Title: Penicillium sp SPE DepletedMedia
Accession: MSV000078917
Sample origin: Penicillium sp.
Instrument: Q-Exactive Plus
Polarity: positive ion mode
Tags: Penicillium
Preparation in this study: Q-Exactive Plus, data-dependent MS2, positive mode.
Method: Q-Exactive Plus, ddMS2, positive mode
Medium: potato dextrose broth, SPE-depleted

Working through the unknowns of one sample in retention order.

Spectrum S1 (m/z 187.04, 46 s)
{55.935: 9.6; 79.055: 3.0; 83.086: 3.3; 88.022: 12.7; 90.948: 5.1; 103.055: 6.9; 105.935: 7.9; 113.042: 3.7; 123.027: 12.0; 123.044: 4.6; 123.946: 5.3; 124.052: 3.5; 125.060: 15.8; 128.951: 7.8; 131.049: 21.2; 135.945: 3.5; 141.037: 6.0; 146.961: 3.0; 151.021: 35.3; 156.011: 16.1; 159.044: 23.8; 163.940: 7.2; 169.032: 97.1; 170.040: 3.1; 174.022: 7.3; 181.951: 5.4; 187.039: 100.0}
Fragments with one fitting formula: 125.060 C7H9O2+.

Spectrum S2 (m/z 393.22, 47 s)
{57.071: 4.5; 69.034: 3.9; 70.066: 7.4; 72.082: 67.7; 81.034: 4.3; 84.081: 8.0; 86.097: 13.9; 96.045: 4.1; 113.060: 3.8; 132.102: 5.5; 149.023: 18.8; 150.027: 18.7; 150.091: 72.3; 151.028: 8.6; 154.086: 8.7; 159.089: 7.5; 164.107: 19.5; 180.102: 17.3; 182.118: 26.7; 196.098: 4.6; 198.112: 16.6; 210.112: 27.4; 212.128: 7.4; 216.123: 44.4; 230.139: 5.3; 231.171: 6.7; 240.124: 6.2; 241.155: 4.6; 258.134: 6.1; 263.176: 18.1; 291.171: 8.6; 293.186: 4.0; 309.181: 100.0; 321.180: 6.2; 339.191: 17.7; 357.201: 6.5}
Fragments with one fitting formula: 150.091 C9H12NO+, 132.102 C6H14NO2+, 86.097 C5H12N+, 84.081 C5H10N+, 72.082 C4H10N+.

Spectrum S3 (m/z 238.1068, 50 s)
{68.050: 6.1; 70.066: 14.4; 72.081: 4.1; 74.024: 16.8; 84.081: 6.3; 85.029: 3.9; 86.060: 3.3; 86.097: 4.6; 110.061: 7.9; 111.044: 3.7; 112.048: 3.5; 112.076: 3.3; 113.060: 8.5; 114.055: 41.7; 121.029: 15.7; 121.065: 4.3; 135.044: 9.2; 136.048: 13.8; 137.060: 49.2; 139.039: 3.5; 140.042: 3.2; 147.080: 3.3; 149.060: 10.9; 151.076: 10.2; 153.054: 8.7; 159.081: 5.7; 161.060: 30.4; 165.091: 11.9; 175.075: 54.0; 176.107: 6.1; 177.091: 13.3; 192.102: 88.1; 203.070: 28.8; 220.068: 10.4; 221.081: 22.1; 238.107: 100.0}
Fragments with one fitting formula: 159.081 C11H11O+, 114.055 C5H8NO2+, 113.060 C6H9O2+, 110.061 C6H8NO+, 86.097 C5H12N+, 84.081 C5H10N+, 74.024 C2H4NO2+, 70.066 C4H8N+, 68.050 C4H6N+. Possible markers: 70.066 (proline immonium).

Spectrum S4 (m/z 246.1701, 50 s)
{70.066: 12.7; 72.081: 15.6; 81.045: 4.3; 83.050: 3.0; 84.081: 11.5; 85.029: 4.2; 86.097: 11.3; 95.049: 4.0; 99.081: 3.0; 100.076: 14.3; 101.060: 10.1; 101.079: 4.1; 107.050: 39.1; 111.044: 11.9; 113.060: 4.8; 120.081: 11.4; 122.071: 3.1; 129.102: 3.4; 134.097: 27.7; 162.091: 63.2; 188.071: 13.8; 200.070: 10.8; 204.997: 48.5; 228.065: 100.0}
Fragments with one fitting formula: 101.060 C5H9O2+, 100.076 C5H10NO+, 86.097 C5H12N+, 84.081 C5H10N+, 72.081 C4H10N+, 70.066 C4H8N+.

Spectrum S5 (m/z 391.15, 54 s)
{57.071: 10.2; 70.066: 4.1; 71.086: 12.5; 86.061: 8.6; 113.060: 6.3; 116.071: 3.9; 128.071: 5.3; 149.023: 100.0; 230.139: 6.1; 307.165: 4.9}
Fragments with one fitting formula: 128.071 C6H10NO2+, 113.060 C6H9O2+, 86.061 C4H8NO+, 71.086 C5H11+.

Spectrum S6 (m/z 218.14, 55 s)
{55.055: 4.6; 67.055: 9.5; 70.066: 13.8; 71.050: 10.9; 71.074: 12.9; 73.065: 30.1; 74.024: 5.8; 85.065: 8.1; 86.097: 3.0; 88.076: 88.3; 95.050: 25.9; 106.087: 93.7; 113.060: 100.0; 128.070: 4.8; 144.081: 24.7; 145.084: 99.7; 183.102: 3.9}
Fragments with one fitting formula: 144.081 C10H10N+, 113.060 C6H9O2+, 106.087 C4H12NO2+, 88.076 C4H10NO+, 85.065 C5H9O+, 74.024 C2H4NO2+, 73.065 C4H9O+, 71.050 C4H7O+, 70.066 C4H8N+, 67.055 C5H7+.

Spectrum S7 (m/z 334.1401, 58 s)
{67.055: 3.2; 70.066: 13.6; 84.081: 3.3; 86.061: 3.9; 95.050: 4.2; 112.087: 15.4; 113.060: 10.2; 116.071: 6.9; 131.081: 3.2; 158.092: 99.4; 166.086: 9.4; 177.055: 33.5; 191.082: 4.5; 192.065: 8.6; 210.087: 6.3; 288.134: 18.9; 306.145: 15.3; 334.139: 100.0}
Fragments with one fitting formula: 116.071 C5H10NO2+, 113.060 C6H9O2+, 112.087 C5H10N3+, 70.066 C4H8N+.

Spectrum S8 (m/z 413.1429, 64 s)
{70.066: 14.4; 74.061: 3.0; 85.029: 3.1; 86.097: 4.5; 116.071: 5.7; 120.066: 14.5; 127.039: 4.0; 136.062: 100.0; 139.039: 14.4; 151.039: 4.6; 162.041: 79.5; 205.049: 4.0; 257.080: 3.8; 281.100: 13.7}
Reads as metal adduct ion. Estimated probability 0.58.

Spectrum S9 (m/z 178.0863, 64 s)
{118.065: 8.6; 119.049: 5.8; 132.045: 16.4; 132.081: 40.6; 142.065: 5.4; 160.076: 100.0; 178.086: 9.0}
Fragments with one fitting formula: 132.081 C9H10N+, 132.045 C8H6NO+, 119.049 C8H7O+, 118.065 C8H8N+.

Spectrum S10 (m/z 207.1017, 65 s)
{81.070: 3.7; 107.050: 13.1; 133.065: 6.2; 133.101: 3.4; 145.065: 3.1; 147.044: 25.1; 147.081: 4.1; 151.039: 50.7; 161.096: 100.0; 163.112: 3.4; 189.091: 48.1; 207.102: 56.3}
Fragments with one fitting formula: 133.065 C9H9O+, 107.050 C7H7O+.

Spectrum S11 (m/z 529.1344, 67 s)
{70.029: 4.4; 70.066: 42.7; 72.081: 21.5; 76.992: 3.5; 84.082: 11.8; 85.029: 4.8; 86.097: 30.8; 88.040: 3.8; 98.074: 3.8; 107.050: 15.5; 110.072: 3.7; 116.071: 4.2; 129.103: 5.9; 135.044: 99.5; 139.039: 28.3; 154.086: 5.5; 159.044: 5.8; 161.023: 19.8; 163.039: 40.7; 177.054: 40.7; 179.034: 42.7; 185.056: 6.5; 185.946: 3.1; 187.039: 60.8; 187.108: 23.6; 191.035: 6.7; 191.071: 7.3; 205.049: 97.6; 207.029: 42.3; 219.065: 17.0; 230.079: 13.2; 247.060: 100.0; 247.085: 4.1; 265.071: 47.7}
Fragments with one fitting formula: 129.103 C6H13N2O+, 107.050 C7H7O+, 86.097 C5H12N+, 72.081 C4H10N+, 70.066 C4H8N+. Possible markers: 86.097 (leucine or isoleucine immonium), 70.066 (proline immonium).

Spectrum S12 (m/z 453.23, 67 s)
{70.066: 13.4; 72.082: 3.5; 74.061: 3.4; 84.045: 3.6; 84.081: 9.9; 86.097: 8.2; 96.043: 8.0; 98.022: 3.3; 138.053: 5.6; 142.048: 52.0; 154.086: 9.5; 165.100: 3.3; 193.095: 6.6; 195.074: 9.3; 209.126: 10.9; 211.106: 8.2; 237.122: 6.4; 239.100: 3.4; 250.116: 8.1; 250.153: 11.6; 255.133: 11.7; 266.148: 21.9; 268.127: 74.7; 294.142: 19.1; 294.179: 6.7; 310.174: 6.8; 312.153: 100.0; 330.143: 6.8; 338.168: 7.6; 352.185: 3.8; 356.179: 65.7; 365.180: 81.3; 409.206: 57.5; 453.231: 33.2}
Fragments with one fitting formula: 86.097 C5H12N+, 84.081 C5H10N+, 70.066 C4H8N+.

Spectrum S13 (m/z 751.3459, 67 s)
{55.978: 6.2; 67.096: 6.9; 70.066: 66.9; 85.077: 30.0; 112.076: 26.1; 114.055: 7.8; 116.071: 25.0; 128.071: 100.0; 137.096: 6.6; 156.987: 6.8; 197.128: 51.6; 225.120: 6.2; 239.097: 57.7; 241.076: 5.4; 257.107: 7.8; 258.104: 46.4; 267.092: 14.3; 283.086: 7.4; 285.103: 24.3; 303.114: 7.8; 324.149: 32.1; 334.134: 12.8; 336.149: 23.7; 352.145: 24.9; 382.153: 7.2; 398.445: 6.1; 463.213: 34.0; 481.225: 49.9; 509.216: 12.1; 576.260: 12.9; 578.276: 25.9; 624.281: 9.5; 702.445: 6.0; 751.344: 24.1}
Fragments with one fitting formula: 128.071 C6H10NO2+, 116.071 C5H10NO2+, 114.055 C5H8NO2+, 112.076 C6H10NO+, 85.077 C4H9N2+.

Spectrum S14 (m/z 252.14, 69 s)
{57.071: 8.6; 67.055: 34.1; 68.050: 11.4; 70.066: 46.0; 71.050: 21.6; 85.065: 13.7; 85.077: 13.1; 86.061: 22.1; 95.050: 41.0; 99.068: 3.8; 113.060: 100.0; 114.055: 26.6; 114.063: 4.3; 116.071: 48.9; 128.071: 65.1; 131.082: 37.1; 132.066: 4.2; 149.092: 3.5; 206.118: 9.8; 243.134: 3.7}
Fragments with one fitting formula: 95.050 C6H7O+, 86.061 C4H8NO+, 85.077 C4H9N2+, 85.065 C5H9O+, 71.050 C4H7O+, 70.066 C4H8N+, 68.050 C4H6N+, 67.055 C5H7+. Possible markers: 70.066 (proline immonium).

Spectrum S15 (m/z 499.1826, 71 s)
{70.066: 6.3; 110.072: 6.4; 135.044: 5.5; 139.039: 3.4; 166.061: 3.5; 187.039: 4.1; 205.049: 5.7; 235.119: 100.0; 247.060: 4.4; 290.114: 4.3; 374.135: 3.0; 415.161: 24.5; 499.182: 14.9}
Fragments with one fitting formula: 110.072 C5H8N3+, 70.066 C4H8N+.

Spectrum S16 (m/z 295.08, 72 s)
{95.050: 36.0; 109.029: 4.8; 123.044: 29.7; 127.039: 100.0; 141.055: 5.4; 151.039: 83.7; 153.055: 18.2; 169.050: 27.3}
Fragments with one fitting formula: 127.039 C6H7O3+, 123.044 C7H7O2+, 95.050 C6H7O+.
